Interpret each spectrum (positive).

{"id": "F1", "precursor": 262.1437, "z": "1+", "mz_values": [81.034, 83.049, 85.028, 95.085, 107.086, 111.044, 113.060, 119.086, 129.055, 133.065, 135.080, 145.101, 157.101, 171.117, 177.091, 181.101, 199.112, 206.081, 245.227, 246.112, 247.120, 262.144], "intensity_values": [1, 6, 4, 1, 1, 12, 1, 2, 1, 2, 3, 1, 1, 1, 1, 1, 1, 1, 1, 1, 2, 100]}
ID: Likely formula C15H19NO3 ([M+H]+, ion C15H20NO3+). Confidence 0.85. tR 370 s.
Fragment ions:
m/z 81.034 C5H5O+
m/z 83.049 C5H7O+
m/z 85.028 C4H5O2+
m/z 95.085 C7H11+
m/z 107.086 C8H11+
m/z 111.044 C6H7O2+
m/z 113.060 C6H9O2+
m/z 119.086 C9H11+
m/z 129.055 C6H9O3+
m/z 133.065 C9H9O+
m/z 135.080 C9H11O+
m/z 145.101 C11H13+
m/z 157.101 C12H13+
m/z 171.117 C13H15+ (C2H5NO3 lost)
m/z 177.091 C11H13O2+ (C4H7NO lost)
m/z 181.101 C14H13+ (CH7NO3 lost)
m/z 199.112 C14H15O+ (CH5NO2 lost)
m/z 206.081 C11H12NO3+ (C4H8 lost)
m/z 246.112 C14H16NO3+ (CH4 lost)
m/z 247.120 C14H17NO3+•
m/z 262.144 C15H20NO3+ precursor

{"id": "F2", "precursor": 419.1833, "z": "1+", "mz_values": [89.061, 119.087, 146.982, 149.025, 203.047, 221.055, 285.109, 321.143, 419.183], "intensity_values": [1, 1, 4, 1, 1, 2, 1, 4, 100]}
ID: Composition C24H28NaO5+; not identified further. Another ion of the same compound would help confirm this. tR 370 s.

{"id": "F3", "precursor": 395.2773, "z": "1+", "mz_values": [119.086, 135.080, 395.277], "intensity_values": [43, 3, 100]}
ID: Tentatively the lipid MG 18:1;O (C21H40O5, [M+Na]+). Another ion of the same compound would help confirm this. Confidence 0.64. tR 371 s.
Fragment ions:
m/z 119.086 C9H11+
m/z 135.080 C9H11O+
m/z 395.277 C21H40NaO5+ precursor

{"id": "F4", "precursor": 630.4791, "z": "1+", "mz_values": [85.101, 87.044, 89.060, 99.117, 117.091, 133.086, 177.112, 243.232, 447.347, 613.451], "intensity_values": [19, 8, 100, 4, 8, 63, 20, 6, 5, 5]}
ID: Tentatively CCCCCCCCCCCOCCOCCOCCOCCOCCOCCOCCOCCOCCOCCO or a related isomer (C31H64O11, [M+NH4]+). Likely class: Organooxygen compounds. Confidence 0.58. tR 371 s.
Candidates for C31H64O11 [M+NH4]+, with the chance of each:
CCCCCCCCCCCOCCOCCOCCOCCOCCOCCOCCOCCOCCOCCO 0.58
not listed 0.42
Fragment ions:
m/z 85.101 C6H13+
m/z 87.044 C4H7O2+
m/z 89.060 C4H9O2+
m/z 99.117 C7H15+
m/z 117.091 C6H13O2+
m/z 133.086 C6H13O3+
m/z 177.112 C8H17O4+
m/z 243.232 C15H31O2+
m/z 613.451 C31H65O11+ (NH3 lost)

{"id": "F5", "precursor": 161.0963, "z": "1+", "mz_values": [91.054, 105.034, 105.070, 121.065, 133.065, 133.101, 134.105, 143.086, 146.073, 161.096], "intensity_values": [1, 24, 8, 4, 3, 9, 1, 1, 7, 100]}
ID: Composition C11H13O+; not identified further. This scan alone may not settle the call. Confidence 0.97. tR 371 s.
Fragment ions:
m/z 91.054 C7H7+ (C4H6O lost)
m/z 105.034 C7H5O+ (C4H8 lost)
m/z 105.070 C8H9+ (C3H4O lost)
m/z 121.065 C8H9O+ (C3H4 lost)
m/z 133.065 C9H9O+ (C2H4 lost)
m/z 133.101 C10H13+ (CO lost)
m/z 143.086 C11H11+ (H2O lost)
m/z 146.073 C10H10O+•
m/z 161.096 C11H13O+ precursor

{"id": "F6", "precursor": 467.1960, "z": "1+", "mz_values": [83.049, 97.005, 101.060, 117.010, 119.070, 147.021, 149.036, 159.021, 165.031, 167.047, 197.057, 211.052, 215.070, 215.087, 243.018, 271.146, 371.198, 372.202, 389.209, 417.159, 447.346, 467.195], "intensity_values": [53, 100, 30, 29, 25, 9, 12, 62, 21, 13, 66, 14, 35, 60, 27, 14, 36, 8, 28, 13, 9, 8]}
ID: By mass alone: 119.070 C5H11O3+, 101.060 C5H9O2+, 83.049 C5H7O+. Candidate ion formulas, none certain: C20H37O8P2+ 0.20. tR 372 s.

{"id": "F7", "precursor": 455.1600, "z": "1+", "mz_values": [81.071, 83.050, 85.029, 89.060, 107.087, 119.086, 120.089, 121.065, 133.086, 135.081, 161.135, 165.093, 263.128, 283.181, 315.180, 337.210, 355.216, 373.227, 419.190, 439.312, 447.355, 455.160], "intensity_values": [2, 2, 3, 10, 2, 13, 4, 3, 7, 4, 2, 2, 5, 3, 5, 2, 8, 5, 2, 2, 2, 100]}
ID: By mass alone: 135.081 C9H11O+, 133.086 C6H13O3+, 121.065 C8H9O+, 119.086 C9H11+, 89.060 C4H9O2+, 83.050 C5H7O+, 81.071 C6H9+. Often a marker: 133.086 (polyethylene glycol unit), 89.060 (polyethylene glycol unit); isomers are possible. tR 372 s.

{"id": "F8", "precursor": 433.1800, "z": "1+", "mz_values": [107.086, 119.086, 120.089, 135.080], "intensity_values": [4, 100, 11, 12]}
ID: By mass alone: 119.086 C9H11+. Candidate ion formulas, none certain: C22H29N2O5S+ 0.17. tR 373 s.

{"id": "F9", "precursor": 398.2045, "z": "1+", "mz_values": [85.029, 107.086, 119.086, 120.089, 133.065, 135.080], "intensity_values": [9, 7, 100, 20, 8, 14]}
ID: Composition C24H29O5+; not identified further. What was isolated is the M+1 isotope of that ion. Confidence 0.91. tR 373 s.

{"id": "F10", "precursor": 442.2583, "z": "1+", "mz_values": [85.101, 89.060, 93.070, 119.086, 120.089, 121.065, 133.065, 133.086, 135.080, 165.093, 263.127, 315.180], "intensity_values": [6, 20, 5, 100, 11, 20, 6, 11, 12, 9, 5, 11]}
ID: Tentative composition C26H36NO5+. Confidence 0.53. tR 374 s.
Fragment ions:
m/z 85.101 C6H13+
m/z 93.070 C7H9+
m/z 119.086 C9H11+
m/z 121.065 C8H9O+
m/z 133.065 C9H9O+
m/z 135.080 C9H11O+
m/z 263.127 C15H19O4+

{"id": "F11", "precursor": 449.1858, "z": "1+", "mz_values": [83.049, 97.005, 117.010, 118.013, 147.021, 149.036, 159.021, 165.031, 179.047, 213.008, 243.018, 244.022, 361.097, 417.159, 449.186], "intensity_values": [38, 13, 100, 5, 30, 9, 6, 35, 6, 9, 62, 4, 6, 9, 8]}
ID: Tentative composition C20H35O7P2+. Confidence 0.58. tR 375 s.
Fragment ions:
m/z 83.049 C5H7O+
m/z 97.005 CH6O3P+
m/z 147.021 C5H8O3P+
m/z 149.036 C5H10O3P+
m/z 159.021 C6H8O3P+
m/z 165.031 C5H10O4P+
m/z 179.047 C6H12O4P+
m/z 213.008 C5H11O5P2+
m/z 243.018 C6H13O6P2+
m/z 361.097 C15H23O6P2+ (C5H12O lost)
m/z 417.159 C19H31O6P2+ (CH4O lost)
m/z 449.186 C20H35O7P2+ precursor

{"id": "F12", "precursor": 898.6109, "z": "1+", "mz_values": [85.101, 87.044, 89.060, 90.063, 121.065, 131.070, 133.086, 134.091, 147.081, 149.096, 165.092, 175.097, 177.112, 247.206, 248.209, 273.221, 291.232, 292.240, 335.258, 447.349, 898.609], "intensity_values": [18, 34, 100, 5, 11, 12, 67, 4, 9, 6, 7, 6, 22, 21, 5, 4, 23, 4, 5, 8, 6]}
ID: Tentatively CCCCCCCCCc1ccc(OCCOCCOCCOCCOCCOCCOCCOCCOCCOCCOCCOCCOCCOCCOCCO)cc1 or a related isomer (C45H84O16, [M+NH4]+). Confidence 0.52. tR 376 s.
Candidates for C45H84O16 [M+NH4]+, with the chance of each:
CCCCCCCCCc1ccc(OCCOCCOCCOCCOCCOCCOCCOCCOCCOCCOCCOCCOCCOCCOCCO)cc1 0.39
CCC(C)CCC(CC)c1ccc(OCCOCCOCCOCCOCCOCCOCCOCCOCCOCCOCCOCCOCCOCCOCCO)cc1 0.04
not listed 0.57
Fragment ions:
m/z 85.101 C6H13+
m/z 87.044 C4H7O2+
m/z 89.060 C4H9O2+
m/z 121.065 C8H9O+
m/z 131.070 C6H11O3+
m/z 133.086 C6H13O3+
m/z 147.081 C10H11O+
m/z 149.096 C10H13O+
m/z 165.092 C10H13O2+
m/z 175.097 C8H15O4+
m/z 177.112 C8H17O4+
m/z 247.206 C17H27O+
m/z 273.221 C19H29O+
m/z 291.232 C19H31O2+
m/z 335.258 C21H35O3+
m/z 447.349 C28H47O4+
m/z 898.609 C45H88NO16+ precursor

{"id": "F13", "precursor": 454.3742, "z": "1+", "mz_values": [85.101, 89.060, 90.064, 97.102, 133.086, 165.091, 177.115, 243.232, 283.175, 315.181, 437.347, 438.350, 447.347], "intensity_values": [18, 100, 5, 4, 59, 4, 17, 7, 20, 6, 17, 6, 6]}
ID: Tentatively CCCCCCCCCCCOCCOCCOCCOCCOCCOCCO or a related isomer (C23H48O7, [M+NH4]+). Likely class: Organooxygen compounds. Confidence 0.65. tR 376 s.
Candidates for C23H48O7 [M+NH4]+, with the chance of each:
CCCCCCCCCCCOCCOCCOCCOCCOCCOCCO 0.65
not listed 0.35
Fragment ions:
m/z 85.101 C6H13+
m/z 89.060 C4H9O2+
m/z 133.086 C6H13O3+
m/z 165.091 C10H13O2+
m/z 177.115 C11H15NO+•
m/z 243.232 C15H31O2+
m/z 283.175 C12H27O7+
m/z 437.347 C23H49O7+ (NH3 lost)

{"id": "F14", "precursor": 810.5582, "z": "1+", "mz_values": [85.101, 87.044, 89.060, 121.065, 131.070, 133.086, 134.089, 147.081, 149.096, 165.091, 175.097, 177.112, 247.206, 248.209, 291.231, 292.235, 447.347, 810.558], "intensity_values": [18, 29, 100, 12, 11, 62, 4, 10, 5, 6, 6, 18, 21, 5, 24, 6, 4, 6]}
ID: Tentatively CCCCCCCCCc1ccc(OCCOCCOCCOCCOCCOCCOCCOCCOCCOCCOCCOCCOCCO)cc1 or a related isomer (C41H76O14, [M+NH4]+). Likely class: Phenol ethers. Confidence 0.52. tR 376 s.
Candidates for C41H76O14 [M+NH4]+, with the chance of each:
CCCCCCCCCc1ccc(OCCOCCOCCOCCOCCOCCOCCOCCOCCOCCOCCOCCOCCO)cc1 0.23
CCCCCCC(C)(C)c1ccc(OCCOCCOCCOCCOCCOCCOCCOCCOCCOCCOCCOCCOCCO)cc1 0.05
CCC(C)CCC(CC)c1ccc(OCCOCCOCCOCCOCCOCCOCCOCCOCCOCCOCCOCCOCCO)cc1 0.05
CCCCCC(C)(CC)c1ccc(OCCOCCOCCOCCOCCOCCOCCOCCOCCOCCOCCOCCOCCO)cc1 0.03
not listed 0.64
Fragment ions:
m/z 85.101 C6H13+
m/z 87.044 C4H7O2+
m/z 89.060 C4H9O2+
m/z 121.065 C8H9O+
m/z 131.070 C6H11O3+
m/z 133.086 C6H13O3+
m/z 147.081 C10H11O+
m/z 149.096 C10H13O+
m/z 165.091 C10H13O2+
m/z 175.097 C8H15O4+
m/z 177.112 C8H17O4+
m/z 247.206 C17H27O+
m/z 291.231 C19H31O2+
m/z 810.558 C41H80NO14+ precursor

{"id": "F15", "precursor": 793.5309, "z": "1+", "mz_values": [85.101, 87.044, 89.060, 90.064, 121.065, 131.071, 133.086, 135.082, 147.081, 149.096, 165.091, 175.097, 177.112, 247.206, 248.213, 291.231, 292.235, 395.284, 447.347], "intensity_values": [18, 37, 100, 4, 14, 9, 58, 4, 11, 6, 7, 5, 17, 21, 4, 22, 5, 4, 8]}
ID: Tentatively CCCCCCCCCc1ccc(OCCOCCOCCOCCOCCOCCOCCOCCOCCOCCOCCOCCOCCO)cc1 or a related isomer (C41H76O14, [M+H]+). Likely class: Phenol ethers. Confidence 0.52. tR 377 s.
Candidates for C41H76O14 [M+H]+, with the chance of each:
CCCCCCCCCc1ccc(OCCOCCOCCOCCOCCOCCOCCOCCOCCOCCOCCOCCOCCO)cc1 0.31
CCC(C)CCC(CC)c1ccc(OCCOCCOCCOCCOCCOCCOCCOCCOCCOCCOCCOCCOCCO)cc1 0.05
CCCCCCC(C)(C)c1ccc(OCCOCCOCCOCCOCCOCCOCCOCCOCCOCCOCCOCCOCCO)cc1 0.03
not listed 0.61
Fragment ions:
m/z 85.101 C6H13+
m/z 87.044 C4H7O2+
m/z 89.060 C4H9O2+
m/z 121.065 C8H9O+
m/z 131.071 C6H11O3+
m/z 133.086 C6H13O3+
m/z 147.081 C10H11O+
m/z 149.096 C10H13O+
m/z 165.091 C10H13O2+
m/z 175.097 C8H15O4+
m/z 177.112 C8H17O4+
m/z 247.206 C17H27O+
m/z 291.231 C19H31O2+

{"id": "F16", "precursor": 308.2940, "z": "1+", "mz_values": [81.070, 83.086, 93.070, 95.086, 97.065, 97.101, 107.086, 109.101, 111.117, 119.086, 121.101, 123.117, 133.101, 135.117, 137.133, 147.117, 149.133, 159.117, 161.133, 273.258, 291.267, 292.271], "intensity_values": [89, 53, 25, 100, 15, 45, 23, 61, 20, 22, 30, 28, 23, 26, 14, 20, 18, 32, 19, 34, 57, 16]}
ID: Likely formula C20H37NO ([M+H]+, ion C20H38NO+). Confidence 0.88. tR 377 s.
Fragment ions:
m/z 81.070 C6H9+
m/z 83.086 C6H11+
m/z 93.070 C7H9+
m/z 95.086 C7H11+
m/z 97.065 C6H9O+
m/z 97.101 C7H13+
m/z 107.086 C8H11+
m/z 109.101 C8H13+
m/z 111.117 C8H15+
m/z 119.086 C9H11+
m/z 133.101 C10H13+
m/z 137.133 C10H17+
m/z 147.117 C11H15+
m/z 149.133 C11H17+
m/z 159.117 C12H15+
m/z 161.133 C12H17+
m/z 273.258 C20H33+ (H2O + NH3 lost)
m/z 291.267 C20H35O+ (NH3 lost)

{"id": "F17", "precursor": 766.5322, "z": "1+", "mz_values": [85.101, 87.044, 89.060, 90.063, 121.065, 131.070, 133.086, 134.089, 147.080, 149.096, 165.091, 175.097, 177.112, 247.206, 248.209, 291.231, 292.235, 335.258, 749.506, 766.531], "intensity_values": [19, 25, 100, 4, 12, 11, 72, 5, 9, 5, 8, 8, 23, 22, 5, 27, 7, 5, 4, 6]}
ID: Tentatively CCCCCCCCCc1ccc(OCCOCCOCCOCCOCCOCCOCCOCCOCCOCCOCCOCCO)cc1 or a related isomer (C39H72O13, [M+NH4]+). Confidence 0.52. tR 377 s.
Candidates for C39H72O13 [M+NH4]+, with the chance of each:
CCCCCCCCCc1ccc(OCCOCCOCCOCCOCCOCCOCCOCCOCCOCCOCCOCCO)cc1 0.33
CCCCCCC(C)(C)c1ccc(OCCOCCOCCOCCOCCOCCOCCOCCOCCOCCOCCOCCO)cc1 0.04
not listed 0.63
Fragment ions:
m/z 85.101 C6H13+
m/z 87.044 C4H7O2+
m/z 89.060 C4H9O2+
m/z 121.065 C8H9O+
m/z 131.070 C6H11O3+
m/z 133.086 C6H13O3+
m/z 147.080 C10H11O+
m/z 149.096 C10H13O+
m/z 165.091 C10H13O2+
m/z 175.097 C8H15O4+
m/z 177.112 C8H17O4+
m/z 247.206 C17H27O+
m/z 291.231 C19H31O2+
m/z 335.258 C21H35O3+
m/z 749.506 C39H73O13+ (NH3 lost)
m/z 766.531 C39H76NO13+ precursor

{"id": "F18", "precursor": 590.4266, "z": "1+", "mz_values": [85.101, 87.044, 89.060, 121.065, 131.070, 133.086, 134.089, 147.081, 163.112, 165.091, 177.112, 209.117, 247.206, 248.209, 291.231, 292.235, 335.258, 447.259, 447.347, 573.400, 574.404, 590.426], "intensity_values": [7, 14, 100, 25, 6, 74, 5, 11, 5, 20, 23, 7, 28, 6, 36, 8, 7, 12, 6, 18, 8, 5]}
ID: Tentatively CCCCCCCCCc1ccc(OCCOCCOCCOCCOCCOCCOCCOCCO)cc1 or a related isomer (C31H56O9, [M+NH4]+). Likely class: Phenol ethers. Confidence 0.52. tR 378 s.
Candidates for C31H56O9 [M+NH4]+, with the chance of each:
CCCCCCCCCc1ccc(OCCOCCOCCOCCOCCOCCOCCOCCO)cc1 0.30
CCCCCCC(C)(C)c1ccc(OCCOCCOCCOCCOCCOCCOCCOCCO)cc1 0.20
not listed 0.50
Fragment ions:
m/z 85.101 C6H13+
m/z 87.044 C4H7O2+
m/z 121.065 C8H9O+
m/z 131.070 C6H11O3+
m/z 147.081 C10H11O+
m/z 163.112 C11H15O+
m/z 165.091 C10H13O2+
m/z 209.117 C12H17O3+
m/z 247.206 C17H27O+
m/z 291.231 C19H31O2+
m/z 447.259 C22H39O9+
m/z 447.347 C28H47O4+
m/z 573.400 C31H57O9+ (NH3 lost)
m/z 590.426 C31H60NO9+ precursor

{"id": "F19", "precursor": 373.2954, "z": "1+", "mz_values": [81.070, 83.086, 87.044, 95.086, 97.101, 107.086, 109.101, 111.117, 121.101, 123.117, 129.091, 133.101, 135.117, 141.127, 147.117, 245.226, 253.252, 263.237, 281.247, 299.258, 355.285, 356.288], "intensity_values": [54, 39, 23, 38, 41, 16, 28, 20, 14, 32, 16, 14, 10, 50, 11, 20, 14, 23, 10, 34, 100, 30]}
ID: Tentatively the lipid MG 18:1;O (C21H40O5, [M+H]+). Confidence 0.67. tR 378 s.
Fragment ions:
m/z 81.070 C6H9+
m/z 83.086 C6H11+
m/z 87.044 C4H7O2+
m/z 95.086 C7H11+
m/z 97.101 C7H13+
m/z 107.086 C8H11+
m/z 109.101 C8H13+
m/z 111.117 C8H15+
m/z 129.091 C7H13O2+
m/z 133.101 C10H13+
m/z 141.127 C9H17O+
m/z 147.117 C11H15+
m/z 245.226 C18H29+
m/z 253.252 C17H33O+
m/z 263.237 C18H31O+
m/z 281.247 C18H33O2+ (C3H8O3 lost)
m/z 299.258 C18H35O3+ (C3H6O2 lost)
m/z 355.285 C21H39O4+ (H2O lost)

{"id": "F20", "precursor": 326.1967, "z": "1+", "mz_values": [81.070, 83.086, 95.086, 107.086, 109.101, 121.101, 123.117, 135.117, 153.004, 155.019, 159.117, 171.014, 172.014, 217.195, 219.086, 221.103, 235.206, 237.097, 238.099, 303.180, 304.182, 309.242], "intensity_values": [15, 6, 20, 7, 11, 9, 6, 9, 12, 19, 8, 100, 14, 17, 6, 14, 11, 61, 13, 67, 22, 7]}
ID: By mass alone: 159.117 C12H15+, 109.101 C8H13+, 107.086 C8H11+, 95.086 C7H11+, 83.086 C6H11+, 81.070 C6H9+. tR 378 s.

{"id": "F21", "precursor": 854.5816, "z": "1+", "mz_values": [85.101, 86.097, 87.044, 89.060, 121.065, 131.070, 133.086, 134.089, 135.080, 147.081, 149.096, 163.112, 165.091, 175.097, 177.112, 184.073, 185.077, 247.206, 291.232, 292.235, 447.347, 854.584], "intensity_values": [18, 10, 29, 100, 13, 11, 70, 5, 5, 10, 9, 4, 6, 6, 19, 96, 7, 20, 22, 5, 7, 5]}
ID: By mass alone: 149.096 C10H13O+, 131.070 C6H11O3+, 89.060 C4H9O2+, 87.044 C4H7O2+, 86.097 C5H12N+, 85.101 C6H13+. Often a marker: 89.060 (polyethylene glycol unit); isomers are possible. tR 379 s.

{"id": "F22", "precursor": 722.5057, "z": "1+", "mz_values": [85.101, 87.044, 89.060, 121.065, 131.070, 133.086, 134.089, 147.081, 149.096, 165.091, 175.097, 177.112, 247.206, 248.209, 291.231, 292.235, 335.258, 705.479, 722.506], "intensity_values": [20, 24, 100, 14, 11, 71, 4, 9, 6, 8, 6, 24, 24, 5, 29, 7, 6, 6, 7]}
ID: Tentatively CCCCCCCCCc1ccc(OCCOCCOCCOCCOCCOCCOCCOCCOCCOCCOCCO)cc1 or a related isomer (C37H68O12, [M+NH4]+). Likely class: Phenol ethers. Confidence 0.52. tR 379 s.
Candidates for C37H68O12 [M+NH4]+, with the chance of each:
CCCCCCCCCc1ccc(OCCOCCOCCOCCOCCOCCOCCOCCOCCOCCOCCO)cc1 0.34
CCCCCCC(C)(C)c1ccc(OCCOCCOCCOCCOCCOCCOCCOCCOCCOCCOCCO)cc1 0.09
CCC(C)CCC(CC)c1ccc(OCCOCCOCCOCCOCCOCCOCCOCCOCCOCCOCCO)cc1 0.04
not listed 0.53
Fragment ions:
m/z 85.101 C6H13+
m/z 87.044 C4H7O2+
m/z 89.060 C4H9O2+
m/z 121.065 C8H9O+
m/z 131.070 C6H11O3+
m/z 133.086 C6H13O3+
m/z 147.081 C10H11O+
m/z 149.096 C10H13O+
m/z 165.091 C10H13O2+
m/z 175.097 C8H15O4+
m/z 177.112 C8H17O4+
m/z 247.206 C17H27O+
m/z 291.231 C19H31O2+
m/z 335.258 C21H35O3+
m/z 705.479 C37H69O12+ (NH3 lost)
m/z 722.506 C37H72NO12+ precursor

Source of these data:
Listed for the study as a whole: Homo sapiens, Propionibacterium acnes
Acquired on: Q Exactive
Preparation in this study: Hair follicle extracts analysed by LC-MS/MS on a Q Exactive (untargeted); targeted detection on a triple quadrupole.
Sample metadata: material: hair follicle extract
Dataset: hair follicles propimycin detection
Keywords: skin, hair follicles, antibiotics, propimycin, cyclic peptide
